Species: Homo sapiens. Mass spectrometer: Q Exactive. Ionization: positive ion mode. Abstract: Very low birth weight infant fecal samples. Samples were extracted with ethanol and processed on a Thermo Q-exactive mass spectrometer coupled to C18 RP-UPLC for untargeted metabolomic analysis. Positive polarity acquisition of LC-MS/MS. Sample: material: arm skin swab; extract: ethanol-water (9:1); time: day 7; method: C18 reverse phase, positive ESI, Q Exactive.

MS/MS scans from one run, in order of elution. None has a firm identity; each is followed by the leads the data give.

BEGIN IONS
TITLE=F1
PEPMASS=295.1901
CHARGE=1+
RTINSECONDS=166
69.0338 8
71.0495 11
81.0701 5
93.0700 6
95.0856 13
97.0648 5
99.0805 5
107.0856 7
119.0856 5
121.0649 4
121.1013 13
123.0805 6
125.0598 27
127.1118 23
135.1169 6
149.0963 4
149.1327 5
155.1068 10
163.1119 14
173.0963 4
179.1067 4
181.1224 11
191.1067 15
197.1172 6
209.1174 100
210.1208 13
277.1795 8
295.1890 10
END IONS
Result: Ion C17H27O4+, likely [M+H]+ of C17H26O4; structure open.
Fragment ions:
- 295.1890 C17H27O4+ (precursor)
- 277.1795 C17H25O3+
- 209.1174 C12H17O3+
- 197.1172 C11H17O3+
- 191.1067 C12H15O2+
- 181.1224 C11H17O2+
- 179.1067 C11H15O2+
- 163.1119 C11H15O+
- 155.1068 C9H15O2+
- 149.1327 C11H17+
- 149.0963 C10H13O+
- 135.1169 C10H15+
- 127.1118 C8H15O+
- 125.0598 C7H9O2+
- 123.0805 C8H11O+
- 121.1013 C9H13+
- 121.0649 C8H9O+
- 119.0856 C9H11+
- 107.0856 C8H11+
- 99.0805 C6H11O+
- 97.0648 C6H9O+
- 95.0856 C7H11+
- 93.0700 C7H9+
- 81.0701 C6H9+
- 71.0495 C4H7O+
- 69.0338 C4H5O+

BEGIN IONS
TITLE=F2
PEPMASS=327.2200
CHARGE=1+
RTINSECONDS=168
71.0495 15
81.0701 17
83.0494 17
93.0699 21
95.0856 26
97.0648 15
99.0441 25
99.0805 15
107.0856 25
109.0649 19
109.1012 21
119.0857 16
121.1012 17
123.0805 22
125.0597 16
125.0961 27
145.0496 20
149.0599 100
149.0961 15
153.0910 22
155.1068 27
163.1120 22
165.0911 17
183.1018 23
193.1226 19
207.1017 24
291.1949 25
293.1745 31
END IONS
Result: Fragments with one fitting formula: 121.1012 C9H13+, 119.0857 C9H11+, 109.1012 C8H13+, 107.0856 C8H11+, 95.0856 C7H11+, 93.0699 C7H9+, 83.0494 C5H7O+, 81.0701 C6H9+, 71.0495 C4H7O+. Formula: undetermined. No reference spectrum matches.

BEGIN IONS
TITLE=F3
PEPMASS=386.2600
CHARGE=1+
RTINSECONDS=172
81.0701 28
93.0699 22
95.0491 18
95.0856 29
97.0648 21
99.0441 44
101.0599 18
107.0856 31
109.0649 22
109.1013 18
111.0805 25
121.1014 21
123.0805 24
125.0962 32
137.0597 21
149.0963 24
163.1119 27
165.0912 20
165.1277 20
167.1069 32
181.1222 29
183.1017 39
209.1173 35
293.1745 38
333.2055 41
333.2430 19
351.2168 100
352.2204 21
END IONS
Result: Fragments with one fitting formula: 121.1014 C9H13+, 109.1013 C8H13+, 107.0856 C8H11+, 101.0599 C5H9O2+, 95.0856 C7H11+, 93.0699 C7H9+, 81.0701 C6H9+. Formula: undetermined. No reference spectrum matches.

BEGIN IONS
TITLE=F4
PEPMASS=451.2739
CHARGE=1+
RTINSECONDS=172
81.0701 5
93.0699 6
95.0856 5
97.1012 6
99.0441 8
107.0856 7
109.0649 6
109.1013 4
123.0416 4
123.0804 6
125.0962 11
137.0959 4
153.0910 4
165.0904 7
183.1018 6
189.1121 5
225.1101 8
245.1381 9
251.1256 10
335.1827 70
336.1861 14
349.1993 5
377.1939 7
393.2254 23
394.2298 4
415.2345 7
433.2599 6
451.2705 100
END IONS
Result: Fragments with one fitting formula: 109.1013 C8H13+, 107.0856 C8H11+, 97.1012 C7H13+, 95.0856 C7H11+, 93.0699 C7H9+, 81.0701 C6H9+. Formula: undetermined. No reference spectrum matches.

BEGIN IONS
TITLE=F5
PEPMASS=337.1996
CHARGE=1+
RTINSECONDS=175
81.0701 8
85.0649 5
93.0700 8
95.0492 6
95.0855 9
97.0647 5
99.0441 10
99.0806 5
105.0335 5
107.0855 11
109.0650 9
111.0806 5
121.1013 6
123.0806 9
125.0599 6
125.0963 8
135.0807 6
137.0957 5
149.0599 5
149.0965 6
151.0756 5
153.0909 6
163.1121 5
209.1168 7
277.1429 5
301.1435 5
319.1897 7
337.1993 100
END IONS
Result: Tentative composition C19H29O5+. A better scan would help confirm this.
Fragment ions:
- 337.1993 C19H29O5+ (precursor)
- 319.1897 C19H27O4+
- 277.1429 C16H21O4+
- 209.1168 C12H17O3+
- 163.1121 C11H15O+
- 153.0909 C9H13O2+
- 151.0756 C9H11O2+
- 149.0965 C10H13O+
- 149.0599 C9H9O2+
- 137.0957 C9H13O+
- 135.0807 C9H11O+
- 125.0963 C8H13O+
- 125.0599 C7H9O2+
- 123.0806 C8H11O+
- 121.1013 C9H13+
- 111.0806 C7H11O+
- 109.0650 C7H9O+
- 107.0855 C8H11+
- 105.0335 C7H5O+
- 99.0806 C6H11O+
- 99.0441 C5H7O2+
- 97.0647 C6H9O+
- 95.0855 C7H11+
- 95.0492 C6H7O+
- 93.0700 C7H9+
- 85.0649 C5H9O+
- 81.0701 C6H9+

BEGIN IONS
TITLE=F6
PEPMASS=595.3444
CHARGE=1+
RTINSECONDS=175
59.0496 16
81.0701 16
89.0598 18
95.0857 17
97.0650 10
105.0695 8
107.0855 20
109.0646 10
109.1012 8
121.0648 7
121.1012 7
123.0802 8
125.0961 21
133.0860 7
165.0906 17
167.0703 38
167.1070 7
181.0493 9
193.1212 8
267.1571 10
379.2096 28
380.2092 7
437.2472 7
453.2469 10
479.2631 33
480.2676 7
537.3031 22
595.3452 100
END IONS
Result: Tentative composition C30H52NaO10+. A better scan would help confirm this.
Fragment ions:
- 595.3452 C30H52NaO10+ (precursor)
- 479.2631 C24H40NaO8+
- 267.1571 C13H24NaO4+
- 193.1212 C12H17O2+
- 181.0493 C9H9O4+
- 167.1070 C10H15O2+
- 167.0703 C9H11O3+
- 165.0906 C10H13O2+
- 133.0860 C6H13O3+
- 125.0961 C8H13O+
- 123.0802 C8H11O+
- 121.1012 C9H13+
- 121.0648 C8H9O+
- 109.1012 C8H13+
- 109.0646 C7H9O+
- 107.0855 C8H11+
- 105.0695 C8H9+
- 97.0650 C6H9O+
- 95.0857 C7H11+
- 89.0598 C4H9O2+
- 81.0701 C6H9+
- 59.0496 C3H7O+

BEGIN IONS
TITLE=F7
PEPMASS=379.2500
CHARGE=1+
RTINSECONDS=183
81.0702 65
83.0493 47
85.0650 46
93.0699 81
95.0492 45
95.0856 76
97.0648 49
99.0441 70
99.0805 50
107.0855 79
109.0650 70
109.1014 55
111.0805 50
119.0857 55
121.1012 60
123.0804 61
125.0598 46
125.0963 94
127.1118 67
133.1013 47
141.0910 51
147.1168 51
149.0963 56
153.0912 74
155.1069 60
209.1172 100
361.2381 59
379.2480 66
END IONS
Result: Ion C22H35O5+, likely [M+H]+ of C22H34O5; structure open.
Fragment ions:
- 379.2480 C22H35O5+ (precursor)
- 361.2381 C22H33O4+
- 209.1172 C12H17O3+
- 155.1069 C9H15O2+
- 153.0912 C9H13O2+
- 149.0963 C10H13O+
- 147.1168 C11H15+
- 141.0910 C8H13O2+
- 133.1013 C10H13+
- 127.1118 C8H15O+
- 125.0963 C8H13O+
- 125.0598 C7H9O2+
- 123.0804 C8H11O+
- 121.1012 C9H13+
- 119.0857 C9H11+
- 111.0805 C7H11O+
- 109.1014 C8H13+
- 109.0650 C7H9O+
- 107.0855 C8H11+
- 99.0805 C6H11O+
- 99.0441 C5H7O2+
- 97.0648 C6H9O+
- 95.0856 C7H11+
- 95.0492 C6H7O+
- 93.0699 C7H9+
- 85.0650 C5H9O+
- 83.0493 C5H7O+
- 81.0702 C6H9+

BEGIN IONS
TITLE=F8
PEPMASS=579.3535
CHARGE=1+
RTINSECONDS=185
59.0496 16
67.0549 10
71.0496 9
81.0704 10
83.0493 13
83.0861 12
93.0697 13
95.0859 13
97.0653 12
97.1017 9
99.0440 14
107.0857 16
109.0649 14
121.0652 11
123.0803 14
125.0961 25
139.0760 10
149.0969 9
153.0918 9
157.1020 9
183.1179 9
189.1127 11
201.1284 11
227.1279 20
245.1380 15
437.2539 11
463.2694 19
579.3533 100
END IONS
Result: Fragments with one fitting formula: 157.1020 C12H13+, 153.0918 C9H13O2+, 149.0969 C10H13O+, 121.0652 C8H9O+, 107.0857 C8H11+, 97.1017 C7H13+, 97.0653 C6H9O+, 95.0859 C7H11+, 93.0697 C7H9+, 83.0861 C6H11+, 81.0704 C6H9+, 71.0496 C4H7O+, 67.0549 C5H7+, 59.0496 C3H7O+. Formula candidates: C32H51O9+ (score 0.41, explains 100%). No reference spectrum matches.
